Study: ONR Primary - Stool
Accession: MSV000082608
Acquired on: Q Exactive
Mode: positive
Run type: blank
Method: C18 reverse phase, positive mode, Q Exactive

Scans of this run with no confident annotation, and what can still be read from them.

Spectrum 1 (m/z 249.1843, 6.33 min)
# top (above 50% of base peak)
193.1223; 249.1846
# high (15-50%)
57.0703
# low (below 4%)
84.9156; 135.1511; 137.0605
[M+H]+ of C16H24O2, probably 3',5'-Bis(tert-butyl)-4'-hydroxyacetophenone, CC(=O)c1cc(C(C)(C)C)c(O)c(C(C)(C)C)c1.
Chance of each structure for C16H24O2 [M+H]+: 3',5'-Bis(tert-butyl)-4'-hydroxyacetophenone, CC(=O)c1cc(C(C)(C)C)c(O)c(C(C)(C)C)c1 76% | 1-(3,5-ditert-butyl-2-hydroxyphenyl)ethanone, CC(=O)c1cc(C(C)(C)C)cc(C(C)(C)C)c1O 3% | 7-tert-butyl-2,2,8-trimethyl-3,4-dihydrochromen-6-ol, Cc1c2c(cc(O)c1C(C)(C)C)CCC(C)(C)O2 3% | none of these 18%
Peak formulas, by exact mass: 57.0703: C4H9+ (*C(C)(C)C) | 193.1223: C12H17O2+ (*c1cc(C(C)=O)cc(C(C)(C)C)c1O) | 249.1846: C16H25O2+ precursor

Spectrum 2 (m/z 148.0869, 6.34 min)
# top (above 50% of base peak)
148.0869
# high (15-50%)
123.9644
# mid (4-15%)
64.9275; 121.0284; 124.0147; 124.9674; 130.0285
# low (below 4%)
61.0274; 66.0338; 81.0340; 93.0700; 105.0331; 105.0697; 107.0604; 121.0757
Tentative composition C8H10N3+.

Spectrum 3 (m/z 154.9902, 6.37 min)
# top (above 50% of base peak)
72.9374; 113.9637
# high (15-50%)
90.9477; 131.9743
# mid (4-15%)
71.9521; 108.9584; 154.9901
Reads as inorganic or metal-containing ion.

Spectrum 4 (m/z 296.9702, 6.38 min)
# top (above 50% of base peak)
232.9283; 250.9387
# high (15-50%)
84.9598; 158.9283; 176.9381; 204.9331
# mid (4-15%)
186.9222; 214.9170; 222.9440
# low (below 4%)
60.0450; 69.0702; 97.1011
Reads as inorganic or metal-containing ion.

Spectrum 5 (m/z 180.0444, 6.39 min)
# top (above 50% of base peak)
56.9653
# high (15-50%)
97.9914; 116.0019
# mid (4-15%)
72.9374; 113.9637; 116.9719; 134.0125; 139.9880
Likely calcium adduct ion: CaC6H10N3O+.

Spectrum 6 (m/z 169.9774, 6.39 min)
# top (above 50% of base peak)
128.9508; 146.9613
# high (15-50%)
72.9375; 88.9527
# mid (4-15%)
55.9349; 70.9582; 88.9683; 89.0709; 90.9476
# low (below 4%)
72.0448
Reads as inorganic or metal-containing ion.

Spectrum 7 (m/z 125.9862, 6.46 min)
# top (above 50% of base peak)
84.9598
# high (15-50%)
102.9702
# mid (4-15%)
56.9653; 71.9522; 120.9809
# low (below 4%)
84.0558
Likely calcium adduct ion: CaC3H4NO2+.

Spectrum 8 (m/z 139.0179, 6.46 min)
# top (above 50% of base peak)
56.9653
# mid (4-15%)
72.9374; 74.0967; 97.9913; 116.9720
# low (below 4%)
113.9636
Reads as inorganic or metal-containing ion.

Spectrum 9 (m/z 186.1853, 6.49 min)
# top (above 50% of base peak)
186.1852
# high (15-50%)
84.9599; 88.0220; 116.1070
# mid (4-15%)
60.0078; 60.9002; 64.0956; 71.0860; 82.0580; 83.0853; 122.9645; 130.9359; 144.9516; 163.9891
Composition C11H24NO+; not identified further. This scan alone may not settle the call.

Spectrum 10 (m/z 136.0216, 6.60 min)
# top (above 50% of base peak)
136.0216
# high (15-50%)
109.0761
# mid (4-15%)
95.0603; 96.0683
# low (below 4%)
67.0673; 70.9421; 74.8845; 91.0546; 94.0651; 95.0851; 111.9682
Not annotated.

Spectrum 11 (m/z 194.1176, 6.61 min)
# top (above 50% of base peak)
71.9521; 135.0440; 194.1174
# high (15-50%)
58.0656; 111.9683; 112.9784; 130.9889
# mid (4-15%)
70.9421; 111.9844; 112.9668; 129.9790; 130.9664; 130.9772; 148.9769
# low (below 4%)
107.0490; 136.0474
C11H16NO2+; most likely C11H16NO2 as [M]+. No structure assigned.

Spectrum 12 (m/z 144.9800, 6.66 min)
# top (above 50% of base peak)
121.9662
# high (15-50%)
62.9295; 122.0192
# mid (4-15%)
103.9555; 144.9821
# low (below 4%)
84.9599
Reads as inorganic or metal-containing ion.

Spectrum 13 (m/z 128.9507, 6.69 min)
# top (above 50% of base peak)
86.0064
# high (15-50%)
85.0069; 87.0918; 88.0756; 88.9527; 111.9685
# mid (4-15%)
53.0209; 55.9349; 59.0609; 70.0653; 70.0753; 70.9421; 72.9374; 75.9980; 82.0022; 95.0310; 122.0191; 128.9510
Reads as inorganic or metal-containing ion. This scan alone may not settle the call.

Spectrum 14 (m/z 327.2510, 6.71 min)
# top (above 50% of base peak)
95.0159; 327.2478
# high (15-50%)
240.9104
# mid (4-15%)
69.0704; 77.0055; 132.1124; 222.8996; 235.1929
Not annotated.

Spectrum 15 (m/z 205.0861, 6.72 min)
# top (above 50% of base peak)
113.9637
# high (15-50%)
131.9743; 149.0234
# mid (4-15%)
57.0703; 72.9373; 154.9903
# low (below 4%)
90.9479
Composition C12H13O3+; not identified further. This scan alone may not settle the call. Some main peaks are unassigned, so the spectrum may be mixed.
